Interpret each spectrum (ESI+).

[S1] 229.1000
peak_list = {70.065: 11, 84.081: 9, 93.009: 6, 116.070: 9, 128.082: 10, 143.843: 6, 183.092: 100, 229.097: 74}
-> By mass alone: 116.070 C5H10NO2+, 84.081 C5H10N+, 70.065 C4H8N+. Observed at 1.3 min.

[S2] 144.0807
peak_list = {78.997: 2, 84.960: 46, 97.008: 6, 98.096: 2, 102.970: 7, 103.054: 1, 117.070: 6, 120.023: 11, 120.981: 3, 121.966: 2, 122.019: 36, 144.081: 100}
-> Ion formula probably C10H10N+. This ion alone may not settle the call. Observed at 1.2 min.

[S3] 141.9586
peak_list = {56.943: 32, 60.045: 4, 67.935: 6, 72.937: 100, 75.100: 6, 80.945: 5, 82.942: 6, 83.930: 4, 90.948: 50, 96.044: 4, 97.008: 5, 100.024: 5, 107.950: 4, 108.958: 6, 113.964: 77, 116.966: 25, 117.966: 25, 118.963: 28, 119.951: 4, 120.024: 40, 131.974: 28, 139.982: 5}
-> Likely inorganic or metal-containing ion. (p = 0.80). Observed at 1.1 min.

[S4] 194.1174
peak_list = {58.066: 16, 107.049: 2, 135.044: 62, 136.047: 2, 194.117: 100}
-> C11H16NO2+; most likely C11H16NO2 as [M]+. No structure assigned. (p = 0.88). Observed at 1.1 min.
Chance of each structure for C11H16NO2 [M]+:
(4-carboxyphenyl)methyl-trimethylazanium, C[N+](C)(C)Cc1ccc(C(=O)O)cc1, p=0.50
(3-carboxyphenyl)methyl-trimethylazanium, C[N+](C)(C)Cc1cccc(C(=O)O)c1, p=0.06
something else, p=0.44
Assigned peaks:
58.066: C3H8N+ loss of C8H8O2
135.044: C8H7O2+ loss of C3H9N
194.117: C11H16NO2+ precursor

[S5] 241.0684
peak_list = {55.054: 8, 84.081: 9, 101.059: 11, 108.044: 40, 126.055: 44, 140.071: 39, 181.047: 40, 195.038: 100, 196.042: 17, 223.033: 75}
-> Ion formula probably C9H14NaO6+. This scan alone may not settle the call. Much of the strong signal is not assigned to this ion. Observed at 1.4 min.

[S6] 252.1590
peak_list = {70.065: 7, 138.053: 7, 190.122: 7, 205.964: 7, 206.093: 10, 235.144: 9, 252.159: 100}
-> Ion formula probably C14H22NO3+. This scan alone may not settle the call. (p = 0.88). Observed at 1.1 min.
Assigned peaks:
70.065: C4H8N+ loss of C10H14O3
190.122: C12H16NO+ loss of C2H6O2
206.093: C12H14O3+•
252.159: C14H22NO3+ precursor

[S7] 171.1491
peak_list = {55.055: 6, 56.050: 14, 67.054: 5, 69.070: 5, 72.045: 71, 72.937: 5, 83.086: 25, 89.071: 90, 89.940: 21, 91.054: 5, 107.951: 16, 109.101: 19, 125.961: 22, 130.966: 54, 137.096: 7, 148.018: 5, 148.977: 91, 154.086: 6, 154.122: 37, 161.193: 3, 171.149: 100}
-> Ion formula probably C9H19N2O+. (p = 0.86). Observed at 1.2 min.
Assigned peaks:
55.055: C4H7+ loss of C5H12N2O
56.050: C3H6N+ loss of C6H13NO
67.054: C5H7+ loss of C4H12N2O
69.070: C5H9+ loss of C4H10N2O
72.045: C3H6NO+ loss of C6H13N
83.086: C6H11+ loss of C3H8N2O
89.071: C3H9N2O+ loss of C6H10
91.054: C7H7+ loss of C2H12N2O
109.101: C8H13+ loss of CH6N2O
154.122: C9H16NO+ loss of NH3
171.149: C9H19N2O+ precursor

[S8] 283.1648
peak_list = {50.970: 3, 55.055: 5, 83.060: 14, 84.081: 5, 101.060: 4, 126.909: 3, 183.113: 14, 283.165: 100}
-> Ion formula probably C14H23N2O4+. (p = 0.62). Observed at 1.2 min.
Chance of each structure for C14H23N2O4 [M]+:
Cc1n(CCCCC(=O)O)cc[n+]1CCCCC(=O)O (in silico), p=0.16
something else, p=0.84
Assigned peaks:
55.055: C4H7+
83.060: C4H7N2+
84.081: C5H10N+ loss of C9H13NO4
101.060: C5H9O2+ loss of C9H14N2O2
183.113: C9H15N2O2+ loss of C5H8O2
283.165: C14H23N2O4+ precursor

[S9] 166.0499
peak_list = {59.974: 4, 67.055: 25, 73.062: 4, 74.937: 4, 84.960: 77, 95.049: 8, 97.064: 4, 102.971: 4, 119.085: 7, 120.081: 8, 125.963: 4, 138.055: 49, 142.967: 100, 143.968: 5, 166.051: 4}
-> Ion formula probably C8H8NO3+. This spectrum alone may not be enough to confirm it. Much of the strong signal is not assigned to this ion. Observed at 1.3 min.

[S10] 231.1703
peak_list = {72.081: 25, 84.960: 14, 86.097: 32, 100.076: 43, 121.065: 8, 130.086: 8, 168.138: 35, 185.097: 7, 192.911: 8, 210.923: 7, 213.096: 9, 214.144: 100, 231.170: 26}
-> [M+H]+ of C11H22N2O3; a weak lead is 2-(5-aminopentanoylamino)-4-methylpentanoic acid, CC(C)CC(NC(=O)CCCCN)C(=O)O or something close to it. Class: Carboxylic acids and derivatives. (p = 0.61). Observed at 1.2 min.
Chance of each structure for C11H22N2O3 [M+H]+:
2-(5-aminopentanoylamino)-4-methylpentanoic acid, CC(C)CC(NC(=O)CCCCN)C(=O)O, p=0.61
something else, p=0.39
Assigned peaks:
72.081: C4H10N+ loss of C7H13NO3
86.097: C5H12N+ loss of C6H11NO3
100.076: C5H10NO+ loss of C6H13NO2
121.065: C8H9O+ loss of C3H14N2O2
130.086: C6H12NO2+ loss of C5H11NO
168.138: C10H18NO+ loss of CH5NO2
214.144: C11H20NO3+ loss of NH3
231.170: C11H23N2O3+ precursor

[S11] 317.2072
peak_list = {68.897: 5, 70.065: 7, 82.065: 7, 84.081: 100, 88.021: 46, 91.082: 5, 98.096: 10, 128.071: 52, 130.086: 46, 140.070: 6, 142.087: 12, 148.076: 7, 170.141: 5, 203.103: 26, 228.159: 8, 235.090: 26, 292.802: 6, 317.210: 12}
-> C15H29N2O5+; most likely C15H28N2O5 as [M+H]+. No structure assigned. (p = 0.85). Observed at 1.1 min.
Assigned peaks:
70.065: C4H8N+
82.065: C5H8N+
84.081: C5H10N+
98.096: C6H12N+
128.071: C6H10NO2+ loss of C9H19NO3
130.086: C6H12NO2+ loss of C9H17NO3
140.070: C7H10NO2+ loss of C8H19NO3
142.087: C7H12NO2+ loss of C8H17NO3
148.076: C9H10NO+ loss of C6H19NO4
203.103: C8H15N2O4+ loss of C7H14O
228.159: C12H22NO3+ loss of C3H7NO2
317.210: C15H29N2O5+ precursor

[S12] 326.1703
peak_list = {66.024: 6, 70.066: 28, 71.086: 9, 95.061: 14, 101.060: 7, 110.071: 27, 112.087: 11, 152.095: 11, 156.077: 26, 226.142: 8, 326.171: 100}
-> C15H24N3O5+; most likely C15H23N3O5 as [M+H]+. No structure assigned. Class: Carboxylic acids and derivatives. (p = 0.88). Observed at 1.2 min.
Chance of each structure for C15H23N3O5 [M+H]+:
O=C(O)CCCCCCCC(=O)NC(Cc1cnc[nH]1)C(=O)O (in silico), p=0.18
something else, p=0.82
Assigned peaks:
70.066: C4H8N+
71.086: C5H11+
95.061: C5H7N2+
101.060: C5H9O2+
110.071: C5H8N3+
112.087: C5H10N3+
152.095: C8H12N2O+•
156.077: C6H10N3O2+ loss of C9H14O3
326.171: C15H24N3O5+ precursor

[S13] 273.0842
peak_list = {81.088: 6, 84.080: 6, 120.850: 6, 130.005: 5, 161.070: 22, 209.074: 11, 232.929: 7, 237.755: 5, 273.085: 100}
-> Ion formula probably C12H14N2NaO4+. This ion alone may not settle the call. Observed at 1.3 min.

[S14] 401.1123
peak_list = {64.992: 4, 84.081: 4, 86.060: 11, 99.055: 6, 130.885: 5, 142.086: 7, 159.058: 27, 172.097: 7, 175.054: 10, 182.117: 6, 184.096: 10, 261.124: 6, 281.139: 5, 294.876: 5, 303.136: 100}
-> [M+H]+ of C13H25N2O8PS; best candidate, uncertain: S-acetylphosphopantotheine, CC(=O)SCCNC(=O)CCNC(=O)C(O)C(C)(C)COP(=O)(O)O. Class: Carboxylic acids and derivatives. (p = 0.66). Observed at 1.1 min.
Chance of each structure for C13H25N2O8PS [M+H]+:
S-acetylphosphopantotheine, CC(=O)SCCNC(=O)CCNC(=O)C(O)C(C)(C)COP(=O)(O)O, p=0.66
something else, p=0.34
Assigned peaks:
84.081: C5H10N+
86.060: C4H8NO+
99.055: C4H7N2O+
142.086: C7H12NO2+
159.058: C6H11N2OS+
172.097: C8H14NO3+
175.054: C6H11N2O2S+
182.117: C10H16NO2+
184.096: C9H14NO3+
261.124: C12H22O4P+ loss of CH4N2O4S
303.136: C13H23N2O4S+ loss of H3PO4

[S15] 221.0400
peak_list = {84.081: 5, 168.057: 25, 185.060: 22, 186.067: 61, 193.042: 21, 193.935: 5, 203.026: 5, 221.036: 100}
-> Likely calcium adduct ion: CaC11H14Cl+. (p = 0.57). Observed at 1.3 min.

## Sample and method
Sample origin: Mus musculus
Instrument: Q Exactive
Study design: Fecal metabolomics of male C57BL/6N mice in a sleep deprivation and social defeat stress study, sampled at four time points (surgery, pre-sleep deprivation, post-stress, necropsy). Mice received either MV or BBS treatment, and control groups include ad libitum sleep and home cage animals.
Sample: extract: methanol-water (1:1); treatment: BBS (control); latitude and longitude as deposited: 42.06 N, 87.67 W; time: surgery; method: C18 reverse phase, positive mode, Q Exactive; sleep: ad libitum; material: stool; strain: C57BL/6N
Study: ONR Primary - Stool
Repository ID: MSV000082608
